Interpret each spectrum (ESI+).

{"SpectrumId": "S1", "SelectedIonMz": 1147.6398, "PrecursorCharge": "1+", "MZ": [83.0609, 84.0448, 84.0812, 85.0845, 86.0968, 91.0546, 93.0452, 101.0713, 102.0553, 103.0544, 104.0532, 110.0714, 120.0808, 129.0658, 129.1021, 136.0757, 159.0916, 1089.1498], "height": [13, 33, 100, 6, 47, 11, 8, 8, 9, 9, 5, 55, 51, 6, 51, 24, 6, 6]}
Fragments with one fitting formula: 159.0916 C10H11N2+, 129.0658 C5H9N2O2+, 120.0808 C8H10N+, 110.0714 C5H8N3+, 103.0544 C8H7+, 102.0553 C4H8NO2+, 101.0713 C4H9N2O+, 93.0452 C5H5N2+, 91.0546 C7H7+, 86.0968 C5H12N+, 84.0812 C5H10N+, 84.0448 C4H6NO+, 83.0609 C4H7N2+. Commonly read as 120.0808 (phenylalanine immonium), 110.0714 (histidine immonium), 86.0968 (leucine or isoleucine immonium), though other structures fit. Retention time: 6.1 min.

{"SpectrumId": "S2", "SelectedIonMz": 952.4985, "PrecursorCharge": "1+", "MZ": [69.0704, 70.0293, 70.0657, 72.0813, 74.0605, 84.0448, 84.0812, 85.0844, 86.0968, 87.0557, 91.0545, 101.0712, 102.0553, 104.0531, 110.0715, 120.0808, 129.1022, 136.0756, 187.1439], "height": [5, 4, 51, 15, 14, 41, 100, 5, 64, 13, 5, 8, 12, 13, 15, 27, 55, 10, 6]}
Fragments with one fitting formula: 120.0808 C8H10N+, 110.0715 C5H8N3+, 102.0553 C4H8NO2+, 101.0712 C4H9N2O+, 91.0545 C7H7+, 87.0557 C3H7N2O+, 86.0968 C5H12N+, 84.0812 C5H10N+, 84.0448 C4H6NO+, 74.0605 C3H8NO+, 72.0813 C4H10N+, 70.0657 C4H8N+. Commonly read as 120.0808 (phenylalanine immonium), 110.0715 (histidine immonium), 86.0968 (leucine or isoleucine immonium), though other structures fit. Retention time: 6.1 min.

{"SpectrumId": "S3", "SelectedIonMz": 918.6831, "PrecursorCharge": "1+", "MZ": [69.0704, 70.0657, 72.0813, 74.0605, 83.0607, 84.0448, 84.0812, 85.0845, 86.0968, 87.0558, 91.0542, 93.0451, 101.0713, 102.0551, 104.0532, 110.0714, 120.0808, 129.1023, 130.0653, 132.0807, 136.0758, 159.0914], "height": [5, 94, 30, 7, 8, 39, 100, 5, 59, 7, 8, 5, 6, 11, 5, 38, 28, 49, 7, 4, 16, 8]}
Fragments with one fitting formula: 159.0914 C10H11N2+, 136.0758 C8H10NO+, 130.0653 C9H8N+, 129.1023 C6H13N2O+, 120.0808 C8H10N+, 110.0714 C5H8N3+, 102.0551 C4H8NO2+, 101.0713 C4H9N2O+, 91.0542 C7H7+, 87.0558 C3H7N2O+, 86.0968 C5H12N+, 84.0812 C5H10N+, 84.0448 C4H6NO+, 83.0607 C4H7N2+, 74.0605 C3H8NO+, 72.0813 C4H10N+, 70.0657 C4H8N+. Commonly read as 136.0758 (tyrosine immonium), 120.0808 (phenylalanine immonium), 110.0714 (histidine immonium), though other structures fit. Retention time: 6.1 min.

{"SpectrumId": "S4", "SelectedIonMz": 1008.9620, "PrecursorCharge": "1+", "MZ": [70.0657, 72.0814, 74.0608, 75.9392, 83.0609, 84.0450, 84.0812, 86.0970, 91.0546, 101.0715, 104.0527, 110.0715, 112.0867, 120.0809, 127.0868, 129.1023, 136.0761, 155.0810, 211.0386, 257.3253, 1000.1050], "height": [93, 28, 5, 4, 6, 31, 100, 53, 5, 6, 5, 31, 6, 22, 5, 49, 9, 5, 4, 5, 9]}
Fragments with one fitting formula: 136.0761 C8H10NO+, 129.1023 C6H13N2O+, 127.0868 C6H11N2O+, 120.0809 C8H10N+, 112.0867 C5H10N3+, 110.0715 C5H8N3+, 101.0715 C4H9N2O+, 86.0970 C5H12N+, 84.0812 C5H10N+, 84.0450 C4H6NO+, 83.0609 C4H7N2+, 74.0608 C3H8NO+, 72.0814 C4H10N+, 70.0657 C4H8N+. Commonly read as 120.0809 (phenylalanine immonium), 110.0715 (histidine immonium), 86.0970 (leucine or isoleucine immonium), though other structures fit. Retention time: 6.2 min.

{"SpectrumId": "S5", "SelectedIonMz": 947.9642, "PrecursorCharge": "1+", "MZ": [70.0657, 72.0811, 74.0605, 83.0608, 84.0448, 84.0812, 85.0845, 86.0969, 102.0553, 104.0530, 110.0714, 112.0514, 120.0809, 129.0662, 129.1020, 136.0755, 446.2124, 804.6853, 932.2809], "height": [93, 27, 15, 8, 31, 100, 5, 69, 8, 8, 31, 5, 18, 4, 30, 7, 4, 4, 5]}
Fragments with one fitting formula: 120.0809 C8H10N+, 110.0714 C5H8N3+, 102.0553 C4H8NO2+, 86.0969 C5H12N+, 84.0812 C5H10N+, 84.0448 C4H6NO+, 83.0608 C4H7N2+, 74.0605 C3H8NO+, 72.0811 C4H10N+, 70.0657 C4H8N+. Commonly read as 120.0809 (phenylalanine immonium), 110.0714 (histidine immonium), 86.0969 (leucine or isoleucine immonium), though other structures fit. Retention time: 6.2 min.

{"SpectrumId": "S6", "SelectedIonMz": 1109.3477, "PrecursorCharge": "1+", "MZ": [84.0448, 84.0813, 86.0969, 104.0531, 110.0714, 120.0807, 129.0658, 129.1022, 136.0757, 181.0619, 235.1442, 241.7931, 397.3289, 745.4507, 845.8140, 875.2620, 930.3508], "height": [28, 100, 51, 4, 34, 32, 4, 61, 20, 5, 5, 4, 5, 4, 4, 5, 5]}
Fragments with one fitting formula: 136.0757 C8H10NO+, 120.0807 C8H10N+, 110.0714 C5H8N3+, 86.0969 C5H12N+, 84.0813 C5H10N+, 84.0448 C4H6NO+. Commonly read as 136.0757 (tyrosine immonium), 120.0807 (phenylalanine immonium), 110.0714 (histidine immonium), though other structures fit. Retention time: 6.2 min.

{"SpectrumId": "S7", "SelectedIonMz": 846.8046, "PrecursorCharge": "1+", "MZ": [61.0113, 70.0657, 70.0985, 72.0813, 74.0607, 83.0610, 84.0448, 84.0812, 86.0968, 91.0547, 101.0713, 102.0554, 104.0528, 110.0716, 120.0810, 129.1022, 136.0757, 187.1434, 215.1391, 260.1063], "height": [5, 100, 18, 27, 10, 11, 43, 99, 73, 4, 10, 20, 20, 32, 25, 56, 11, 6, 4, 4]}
Fragments with one fitting formula: 120.0810 C8H10N+, 110.0716 C5H8N3+, 102.0554 C4H8NO2+, 101.0713 C4H9N2O+, 86.0968 C5H12N+, 84.0812 C5H10N+, 84.0448 C4H6NO+, 83.0610 C4H7N2+, 74.0607 C3H8NO+, 72.0813 C4H10N+, 70.0657 C4H8N+. Commonly read as 120.0810 (phenylalanine immonium), 110.0716 (histidine immonium), 86.0968 (leucine or isoleucine immonium), though other structures fit. Retention time: 6.2 min.

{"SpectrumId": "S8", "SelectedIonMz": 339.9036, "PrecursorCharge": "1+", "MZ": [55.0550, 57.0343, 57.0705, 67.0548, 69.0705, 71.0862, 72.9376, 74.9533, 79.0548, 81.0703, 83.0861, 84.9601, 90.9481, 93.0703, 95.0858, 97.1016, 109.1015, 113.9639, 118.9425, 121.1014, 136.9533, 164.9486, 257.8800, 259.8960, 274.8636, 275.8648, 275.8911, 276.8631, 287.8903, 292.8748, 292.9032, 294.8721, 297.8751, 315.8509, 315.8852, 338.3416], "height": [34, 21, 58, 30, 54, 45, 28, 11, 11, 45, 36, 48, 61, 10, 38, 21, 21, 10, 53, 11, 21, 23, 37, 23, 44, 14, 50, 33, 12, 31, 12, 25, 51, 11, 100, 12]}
Reads as inorganic or metal-containing ion. Retention time: 6.2 min.

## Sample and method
Species: Mus musculus
Acquired on: Q Exactive Plus
Preparation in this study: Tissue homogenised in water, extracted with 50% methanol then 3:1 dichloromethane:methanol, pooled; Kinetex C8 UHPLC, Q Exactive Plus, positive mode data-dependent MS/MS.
Study design: Mice infected with Trypanosoma cruzi were treated with carnitine, benznidazole or vehicle, and compared with uninfected mice. Liver and oesophagus metabolomes were profiled at day 17 after infection to test how carnitine supplementation alters infection-induced metabolic changes.
Run details: time: 17 days after infection; strain: C3H/HeJ; method: C8 column, positive mode, Q Exactive Plus; health: acute Chagas disease; treatment: infected, benznidazole; material: oesophagus
Title: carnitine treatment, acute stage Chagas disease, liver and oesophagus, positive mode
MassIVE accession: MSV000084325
